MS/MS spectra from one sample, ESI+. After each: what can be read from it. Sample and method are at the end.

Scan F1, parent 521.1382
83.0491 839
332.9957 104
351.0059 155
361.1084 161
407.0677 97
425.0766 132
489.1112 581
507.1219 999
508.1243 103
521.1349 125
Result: Mass differences fit CH4O to 489.1112. No formula scored well. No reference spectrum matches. Retention time: 759 s.

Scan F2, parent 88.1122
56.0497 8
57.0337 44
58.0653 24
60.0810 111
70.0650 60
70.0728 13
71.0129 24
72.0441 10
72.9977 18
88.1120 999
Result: Ion C5H14N+, likely [M+H]+ of C5H13N; structure open. Retention time: 756 s.

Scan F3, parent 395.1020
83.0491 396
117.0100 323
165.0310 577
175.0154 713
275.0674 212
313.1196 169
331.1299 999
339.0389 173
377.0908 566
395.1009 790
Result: Mass differences fit H2O to 377.0908, C4H8 to 339.0389. Candidate ion formulas, none certain: C15H25O8P2+ (97% of fragment height). Top candidate: [M+H]+ of C15H24O8P2. Assuming C15H25O8P2+: fragments: 377.0908 C15H23O7P2+, 339.0389 C11H17O8P2+, 313.1196 C15H22O5P+, 175.0154 C6H8O4P+, 165.0310 C5H10O4P+, 83.0491 C5H7O+. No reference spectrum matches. Retention time: 760 s.

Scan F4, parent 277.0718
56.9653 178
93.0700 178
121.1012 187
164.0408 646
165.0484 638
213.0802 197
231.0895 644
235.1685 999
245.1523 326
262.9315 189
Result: No formula scored well. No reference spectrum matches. Retention time: 756 s.

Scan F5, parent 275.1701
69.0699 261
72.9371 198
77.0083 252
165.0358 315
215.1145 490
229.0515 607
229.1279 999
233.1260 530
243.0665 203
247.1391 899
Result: Mass differences fit C2H4 to 247.1391, C2H6O to 229.1279. No formula scored well. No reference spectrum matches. Retention time: 755 s.

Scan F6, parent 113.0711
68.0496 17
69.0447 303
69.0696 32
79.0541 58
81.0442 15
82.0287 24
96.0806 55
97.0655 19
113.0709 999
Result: [M+H]+ of C5H8N2O; best candidate, uncertain: OCCn1ccnc1. Retention time: 757 s.
Candidates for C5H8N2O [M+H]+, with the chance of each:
  OCCn1ccnc1 0.59
  other 0.41
Peaks:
  68.0496: C4H6N+ loss of CH3NO
  69.0447: C3H5N2+ loss of C2H4O
  81.0442: C4H5N2+ loss of CH4O
  82.0287: C4H4NO+ loss of CH5N
  113.0709: precursor

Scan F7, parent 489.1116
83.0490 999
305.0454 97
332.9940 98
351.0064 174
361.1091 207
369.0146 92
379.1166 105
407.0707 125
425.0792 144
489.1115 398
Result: No formula scored well. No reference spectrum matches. Retention time: 760 s.

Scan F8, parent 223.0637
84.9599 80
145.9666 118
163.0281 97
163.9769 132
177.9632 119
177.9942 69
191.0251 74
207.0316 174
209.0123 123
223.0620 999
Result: No formula scored well. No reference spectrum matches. Retention time: 758 s.

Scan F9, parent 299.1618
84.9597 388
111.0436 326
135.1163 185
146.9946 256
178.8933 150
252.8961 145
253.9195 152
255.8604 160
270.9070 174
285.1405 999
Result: No formula scored well. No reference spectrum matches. Retention time: 755 s.

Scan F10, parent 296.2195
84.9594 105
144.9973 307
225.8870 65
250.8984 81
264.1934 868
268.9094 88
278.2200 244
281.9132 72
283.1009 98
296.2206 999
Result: Mass differences fit CH4O to 264.1934. No formula scored well. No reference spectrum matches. Retention time: 755 s.

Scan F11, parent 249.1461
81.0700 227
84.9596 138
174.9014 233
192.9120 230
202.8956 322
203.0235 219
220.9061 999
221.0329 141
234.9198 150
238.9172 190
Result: No formula scored well. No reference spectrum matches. Retention time: 758 s.

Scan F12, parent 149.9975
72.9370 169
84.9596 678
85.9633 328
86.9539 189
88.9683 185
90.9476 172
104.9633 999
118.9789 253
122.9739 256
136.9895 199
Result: Likely inorganic or metal-containing ion. Retention time: 760 s.

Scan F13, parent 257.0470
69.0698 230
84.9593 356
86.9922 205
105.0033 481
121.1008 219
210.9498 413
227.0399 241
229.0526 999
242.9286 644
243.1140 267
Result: Mass differences fit CO to 229.0526. No formula scored well. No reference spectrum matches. Retention time: 755 s.

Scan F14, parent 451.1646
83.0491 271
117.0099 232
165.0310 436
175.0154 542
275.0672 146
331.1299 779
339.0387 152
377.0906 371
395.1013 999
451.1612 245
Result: Ion formula probably C19H33O8P2+. Retention time: 758 s.
Peaks:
  83.0491: C5H7O+
  165.0310: C5H10O4P+
  175.0154: C6H8O4P+
  339.0387: C11H17O8P2+
  377.0906: C15H23O7P2+ loss of C4H10O
  395.1013: C15H25O8P2+ loss of C4H8
  451.1612: precursor

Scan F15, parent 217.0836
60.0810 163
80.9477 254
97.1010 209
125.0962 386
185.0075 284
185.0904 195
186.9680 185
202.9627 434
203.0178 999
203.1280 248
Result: Composition C11H14NaO3+; not identified further. This ion alone may not settle the call. Retention time: 761 s.

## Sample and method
Organism: Mus musculus
Acquired on: Q Exactive HF
Sample: material: pancreatic islets
Project: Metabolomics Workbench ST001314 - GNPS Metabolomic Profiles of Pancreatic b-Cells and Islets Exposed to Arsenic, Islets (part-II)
